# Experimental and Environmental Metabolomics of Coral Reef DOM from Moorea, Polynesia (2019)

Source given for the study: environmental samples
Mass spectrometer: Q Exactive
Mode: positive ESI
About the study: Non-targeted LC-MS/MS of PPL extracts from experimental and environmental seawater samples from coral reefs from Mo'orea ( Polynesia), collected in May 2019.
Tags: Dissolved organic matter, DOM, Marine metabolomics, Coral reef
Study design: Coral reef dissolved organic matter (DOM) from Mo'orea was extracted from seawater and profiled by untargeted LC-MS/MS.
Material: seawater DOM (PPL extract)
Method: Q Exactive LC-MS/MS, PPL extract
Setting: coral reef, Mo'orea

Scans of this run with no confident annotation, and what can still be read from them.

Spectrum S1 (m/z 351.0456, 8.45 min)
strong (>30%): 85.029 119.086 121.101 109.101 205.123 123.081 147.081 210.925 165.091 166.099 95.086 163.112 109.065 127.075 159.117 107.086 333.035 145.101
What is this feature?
Candidate ion formulas, none certain: C14H16BrN4O2+, score 0.73; C17H16ClO4S+, score 0.10. If right, neutral C14H15BrN4O2, [M+H]+. If C14H16BrN4O2+: assigned ions: 333.035 C14H14BrN4O+, 165.091 C10H13O2+, 163.112 C11H15O+, 159.117 C12H15+, 147.081 C10H11O+, 145.101 C11H13+, 127.075 C7H11O2+, 123.081 C8H11O+, 121.101 C9H13+, 119.086 C9H11+, 109.101 C8H13+, 109.065 C7H9O+, 107.086 C8H11+, 95.086 C7H11+, 85.029 C4H5O2+. Neutral losses: H2O to 333.035.

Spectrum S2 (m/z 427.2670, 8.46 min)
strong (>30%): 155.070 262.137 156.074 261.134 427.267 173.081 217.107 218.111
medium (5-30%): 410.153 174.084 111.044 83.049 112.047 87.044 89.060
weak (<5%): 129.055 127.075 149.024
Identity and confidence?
By mass alone: 155.070 C8H11O3+, 111.044 C6H7O2+, 89.060 C4H9O2+, 87.044 C4H7O2+, 83.049 C5H7O+.

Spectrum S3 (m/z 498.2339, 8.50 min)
strong (>30%): 453.176 [C22H29O10+ loss of C2H7N] 155.071 [C8H11O3+] 115.076 [C6H11O2+]
medium (5-30%): 498.229 [precursor] 99.044 [C5H7O2+] 193.050 [C10H9O4+] 107.086 [C8H11+] 81.070 [C6H9+] 95.086 [C7H11+] 109.065 [C7H9O+] 109.101 [C8H13+] 97.065 [C6H9O+] 119.086 [C9H11+] 123.081 [C8H11O+] 89.060 [C4H9O2+] 95.049 [C6H7O+] 121.101 [C9H13+] 93.070 [C7H9+]
Annotation?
Best ion formula, uncertain: C24H36NO10+.

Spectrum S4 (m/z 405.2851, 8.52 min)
strong (>30%): 277.217 [C18H29O2+ loss of C3H12O5] 99.044 [C5H7O2+] 95.086 [C7H11+] 165.128 [C11H17O+]
medium (5-30%): 295.227 [C18H31O3+ loss of C3H10O4] 369.263 [C21H37O5+ loss of 2 H2O] 81.070 [C6H9+] 121.101 [C9H13+] 113.096 [C7H13O+] 107.086 [C8H11+] 93.070 [C7H9+] 147.117 [C11H15+] 125.096 [C8H13O+] 85.101 [C6H13+] 139.112 [C9H15O+] 119.086 [C9H11+] 109.101 [C8H13+] 95.049 [C6H7O+]
Identity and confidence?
Tentatively the lipid MG 18:1;O3 (C21H40O7, [M+H]+).

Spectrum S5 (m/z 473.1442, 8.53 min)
strong (>30%): 281.102 [C14H17O6+ loss of C10H8O4] 193.050 [C10H9O4+]
medium (5-30%): 149.024 [C8H5O3+] 255.087 [C12H15O6+] 237.076 [C12H13O5+] 456.184 107.086 [C8H11+] 109.101 [C8H13+]
weak (<5%): 95.086 [C7H11+] 81.070 [C6H9+] 121.102 [C9H13+] 107.049 [C7H7O+] 119.086 [C9H11+] 93.070 [C7H9+] 145.101 [C11H13+] 99.044 [C5H7O2+] 473.147 [precursor] 95.049
Annotation?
Ion C24H25O10+, likely [M+H]+ of C24H24O10; structure open.
Structure candidates for C24H24O10 [M+H]+, most likely first: O=C1OCCOCCOC(=O)c2ccc(cc2)C(=O)OCCOCCOC(=O)c2ccc1cc2 0.18 | O=C1OCCOCCOC(=O)c2ccccc2C(=O)OCCOCCOC(=O)c2ccccc21 0.18 | O=C1OCCOCCOC(=O)c2cccc(c2)C(=O)OCCOCCOC(=O)c2cccc1c2 0.05 | not listed 0.59

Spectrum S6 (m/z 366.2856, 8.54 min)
strong (>30%): 157.123 [C9H17O2+] 115.075 [C6H11O2+] 331.191 99.081 [C6H11O+] 349.202
medium (5-30%): 349.259 [C18H37O6+ loss of NH3] 81.070 [C6H9+] 313.180 285.185 117.091 [C6H13O2+] 349.164 303.196 97.065 [C6H9O+] 331.154 303.160 101.096 [C6H13O+] 271.170 107.086 [C8H11+]
What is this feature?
Ion C18H40NO6+, likely [M+NH4]+ of C18H36O6; structure open.

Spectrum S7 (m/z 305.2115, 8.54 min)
strong (>30%): 287.201 [C19H27O2+ loss of H2O] 287.165 269.190 [C19H25O+ loss of 2 H2O] 245.190 [C17H25O+ loss of C2H4O2] 119.086 [C9H11+ loss of C10H18O3]
medium (5-30%): 159.117 [C12H15+ loss of C7H14O3] 145.101 [C11H13+ loss of C8H16O3] 171.117 [C13H15+ loss of C6H14O3] 95.086 [C7H11+] 259.170 [C17H23O2+ loss of C2H6O] 227.180 [C17H23+ loss of C2H6O3] 161.096 [C11H13O+ loss of C8H16O2] 133.101 [C10H13+ loss of C9H16O3] 157.101 [C12H13+ loss of C7H16O3] 185.133 [C14H17+ loss of C5H12O3] 107.086 [C8H11+ loss of C11H18O3] 199.149 [C15H19+ loss of C4H10O3] 305.212 [precursor]
Identity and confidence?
Ion C19H29O3+, likely [M+H]+ of C19H28O3; structure open.

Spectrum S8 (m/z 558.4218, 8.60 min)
strong (>30%): 117.091 [C6H13O2+] 175.133 [C9H19O3+]
medium (5-30%): 233.175 [C12H25O4+] 115.076 [C6H11O2+]
weak (<5%): 99.081 [C6H11O+] 101.096 291.217 541.395 99.044 251.186
Best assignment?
Tentatively PPG (9), CC(O)COC(C)COC(C)COC(C)COC(C)COC(C)COC(C)COC(C)COC(C)CO (C27H56O10, [M+NH4]+). Likely class: Organooxygen compounds.
Structure candidates for C27H56O10 [M+NH4]+, most likely first: PPG (9), CC(O)COC(C)COC(C)COC(C)COC(C)COC(C)COC(C)COC(C)COC(C)CO 0.67 | not listed 0.33

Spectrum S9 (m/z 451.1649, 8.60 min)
strong (>30%): 331.131 395.103 [C15H25O8P2+ loss of C4H8] 175.016 [C6H8O4P+] 165.031 [C5H10O4P+] 377.092 [C15H23O7P2+ loss of C4H10O] 83.049 [C5H7O+]
medium (5-30%): 117.010 275.068 339.040 [C11H17O8P2+ loss of C8H16] 321.029 [C11H15O7P2+ loss of C8H18O] 433.155 [C19H31O7P2+ loss of H2O] 387.193 225.197 147.021 [C5H8O3P+] 231.079 [C10H16O4P+] 135.021 [C4H8O3P+] 313.119 [C15H22O5P+ loss of C4H11O3P] 227.047 [C10H12O4P+]
What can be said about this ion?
Best ion formula, uncertain: C19H33O8P2+.

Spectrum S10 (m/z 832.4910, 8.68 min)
strong (>30%): 99.044 [C5H7O2+]
medium (5-30%): 89.060 [C4H9O2+] 133.086 [C6H13O3+]
weak (<5%): 143.070 [C7H11O3+] 177.112 [C8H17O4+] 87.044 99.081 231.123 81.070
Annotation?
Ion C38H74NO18+, likely [M+NH4]+ of C38H70O18; structure open.

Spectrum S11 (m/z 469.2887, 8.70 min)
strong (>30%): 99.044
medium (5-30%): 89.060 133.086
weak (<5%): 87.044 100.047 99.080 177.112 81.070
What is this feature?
By mass alone: 133.086 C6H13O3+, 99.044 C5H7O2+, 89.060 C4H9O2+.

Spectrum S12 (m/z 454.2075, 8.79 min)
strong (>30%): 99.044 [C5H7O2+] 409.149 [C20H25O9+ loss of C2H7N]
medium (5-30%): 107.086 [C8H11+] 155.070 [C8H11O3+] 89.060 [C4H9O2+] 95.086 [C7H11+] 119.086 [C9H11+] 81.070 [C6H9+] 121.101 [C9H13+] 149.096 [C10H13O+] 419.200 157.102 [C12H13+] 193.050 [C10H9O4+] 133.101 [C10H13+] 419.246 159.117 [C12H15+] 95.049 [C6H7O+] 109.065 [C7H9O+]
Identity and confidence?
Ion C22H32NO9+, likely [M+NH4]+ of C22H28O9; structure open.

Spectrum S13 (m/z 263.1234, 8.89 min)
strong (>30%): 263.123 [precursor] 95.086 [C7H11+ loss of C6H13ClOS] 177.164 [C13H21+ loss of H3ClOS] 81.070 [C6H9+ loss of C7H15ClOS] 227.146 [C13H23OS+ loss of HCl] 121.101 [C9H13+ loss of C4H11ClOS] 107.086 [C8H11+ loss of C5H13ClOS] 117.037 [C5H9OS+ loss of C8H15Cl] 109.101 [C8H13+ loss of C5H11ClOS]
medium (5-30%): 137.133 [C10H17+ loss of C3H7ClOS] 93.070 [C7H9+ loss of C6H15ClOS] 135.117 [C10H15+ loss of C3H9ClOS] 77.006 [C2H5OS+ loss of C11H19Cl] 143.062 [C8H12Cl+ loss of C5H12OS] 103.021 [C4H7OS+ loss of C9H17Cl] 79.054 [C6H7+ loss of C7H17ClOS] 123.117 [C9H15+ loss of C4H9ClOS] 157.078 [C9H14Cl+ loss of C4H10OS]
Best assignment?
Best ion formula, uncertain: C13H24ClOS+.

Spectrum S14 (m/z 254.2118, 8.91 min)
strong (>30%): 254.212 [precursor] 149.024 95.086 [C7H11+ loss of C8H17NO2] 236.170 121.101 [C9H13+ loss of C6H15NO2] 208.206 [C14H26N+ loss of CH2O2] 81.070 [C6H9+ loss of C9H19NO2] 109.101 [C8H13+ loss of C7H15NO2] 107.086 [C8H11+ loss of C7H17NO2]
medium (5-30%): 190.167 135.117 [C10H15+ loss of C5H13NO2] 93.070 [C7H9+ loss of C8H19NO2] 89.060 133.101 [C10H13+ loss of C5H15NO2] 119.086 [C9H11+ loss of C6H17NO2] 219.139 218.161 237.149
What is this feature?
Ion formula C15H28NO2+; adduct and structure open.

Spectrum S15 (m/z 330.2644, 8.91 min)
strong (>30%): 167.107 [C10H15O2+ loss of C8H21NO2]
medium (5-30%): 185.118 [C10H17O3+ loss of C8H19NO] 107.086 [C8H11+] 149.096 [C10H13O+ loss of C8H23NO3] 312.162 121.101 [C9H13+] 109.065 [C7H9O+] 95.086 [C7H11+] 81.070 [C6H9+] 125.096 [C8H13O+]
weak (<5%): 109.101 [C8H13+] 267.196 [C16H27O3+ loss of C2H9NO] 133.102 [C10H13+ loss of C8H23NO4] 123.080 [C8H11O+] 221.153 85.065 [C5H9O+] 277.180 93.070 [C7H9+]
Identity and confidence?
Ion C18H36NO4+, likely [M+NH4]+ of C18H32O4; structure open.
